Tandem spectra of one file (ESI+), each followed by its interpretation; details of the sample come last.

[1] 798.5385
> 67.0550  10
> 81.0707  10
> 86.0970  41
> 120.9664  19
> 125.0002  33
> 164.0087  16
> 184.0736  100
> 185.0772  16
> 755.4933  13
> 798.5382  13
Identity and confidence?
Tentative composition C45H78NNaO7P+. This ion alone may not settle the call. Retention 4.9 min.
Peak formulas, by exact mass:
- 67.0550: C5H7+
- 81.0707: C6H9+
- 86.0970: C5H12N+
- 164.0087: C2H8NNaO4P+
- 798.5382: precursor

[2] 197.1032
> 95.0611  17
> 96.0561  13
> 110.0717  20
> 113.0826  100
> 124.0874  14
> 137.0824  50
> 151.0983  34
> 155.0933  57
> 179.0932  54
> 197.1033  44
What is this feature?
C8H13N4O2+; most likely C8H12N4O2 as [M+H]+. No structure assigned. Retention 5.3 min.
Peak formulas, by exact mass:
- 95.0611: C5H7N2+
- 96.0561: C4H6N3+
- 110.0717: C5H8N3+ (loss of C3H5NO2)
- 113.0826: C4H9N4+ (loss of C4H4O2)
- 124.0874: C6H10N3+ (loss of C2H3NO2)
- 137.0824: C6H9N4+ (loss of C2H4O2)
- 151.0983: C7H11N4+ (loss of CH2O2)
- 155.0933: C6H11N4O+ (loss of C2H2O)
- 179.0932: C8H11N4O+ (loss of H2O)
- 197.1033: precursor

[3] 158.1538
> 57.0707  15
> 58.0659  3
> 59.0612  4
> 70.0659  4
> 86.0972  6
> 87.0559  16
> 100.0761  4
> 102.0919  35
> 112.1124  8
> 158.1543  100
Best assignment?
C9H20NO+; most likely C9H19NO as [M+H]+. No structure assigned. Retention 5.4 min.
Peak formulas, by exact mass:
- 57.0707: C4H9+
- 58.0659: C3H8N+
- 70.0659: C4H8N+ (loss of C5H12O)
- 86.0972: C5H12N+ (loss of C4H8O)
- 100.0761: C5H10NO+ (loss of C4H10)
- 102.0919: C5H12NO+ (loss of C4H8)
- 112.1124: C7H14N+ (loss of C2H6O)
- 158.1543: precursor

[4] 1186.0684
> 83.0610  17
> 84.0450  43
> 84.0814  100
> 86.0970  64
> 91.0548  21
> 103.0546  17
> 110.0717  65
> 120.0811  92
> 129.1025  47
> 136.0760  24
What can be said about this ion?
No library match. No formula scored well. Small ions: 120.0811 C8H10N+, 110.0717 C5H8N3+, 103.0546 C8H7+, 91.0548 C7H7+, 86.0970 C5H12N+, 84.0814 C5H10N+, 84.0450 C4H6NO+, 83.0610 C4H7N2+. Possible markers: 120.0811 (phenylalanine immonium), 110.0717 (histidine immonium), 91.0548 (benzyl or tropylium). Retention 6.0 min.

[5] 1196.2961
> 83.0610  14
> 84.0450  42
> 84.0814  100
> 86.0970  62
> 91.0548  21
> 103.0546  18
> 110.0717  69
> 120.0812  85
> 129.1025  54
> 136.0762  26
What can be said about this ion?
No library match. No formula scored well. Small ions: 136.0762 C8H10NO+, 120.0812 C8H10N+, 110.0717 C5H8N3+, 103.0546 C8H7+, 91.0548 C7H7+, 86.0970 C5H12N+, 84.0814 C5H10N+, 84.0450 C4H6NO+, 83.0610 C4H7N2+. Possible markers: 136.0762 (tyrosine immonium), 120.0812 (phenylalanine immonium), 110.0717 (histidine immonium). Retention 6.0 min.

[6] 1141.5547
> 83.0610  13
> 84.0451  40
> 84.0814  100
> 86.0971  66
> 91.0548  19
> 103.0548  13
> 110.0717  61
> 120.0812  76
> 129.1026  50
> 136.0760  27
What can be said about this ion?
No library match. No formula scored well. Small ions: 129.1026 C6H13N2O+, 120.0812 C8H10N+, 110.0717 C5H8N3+, 103.0548 C8H7+, 91.0548 C7H7+, 86.0971 C5H12N+, 84.0814 C5H10N+, 84.0451 C4H6NO+, 83.0610 C4H7N2+. Possible markers: 120.0812 (phenylalanine immonium), 110.0717 (histidine immonium), 91.0548 (benzyl or tropylium). Retention 6.0 min.

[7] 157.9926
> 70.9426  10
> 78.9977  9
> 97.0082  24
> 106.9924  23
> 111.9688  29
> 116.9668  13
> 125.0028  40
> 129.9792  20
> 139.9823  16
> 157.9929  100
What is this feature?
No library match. No formula scored well. Precursor loses H2O to 139.9823. Retention 6.7 min.

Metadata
Source: Mus musculus
Mass spectrometer: Q Exactive Plus
Preparation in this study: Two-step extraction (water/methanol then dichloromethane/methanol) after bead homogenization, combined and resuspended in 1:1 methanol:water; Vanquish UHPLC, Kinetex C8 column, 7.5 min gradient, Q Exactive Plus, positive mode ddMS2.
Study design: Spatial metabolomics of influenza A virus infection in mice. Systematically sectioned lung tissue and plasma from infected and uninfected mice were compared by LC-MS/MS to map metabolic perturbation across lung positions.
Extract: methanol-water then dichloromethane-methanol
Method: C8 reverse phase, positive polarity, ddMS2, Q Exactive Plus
Health: healthy
Treatment: uninfected control
Material: lung tissue
Dataset: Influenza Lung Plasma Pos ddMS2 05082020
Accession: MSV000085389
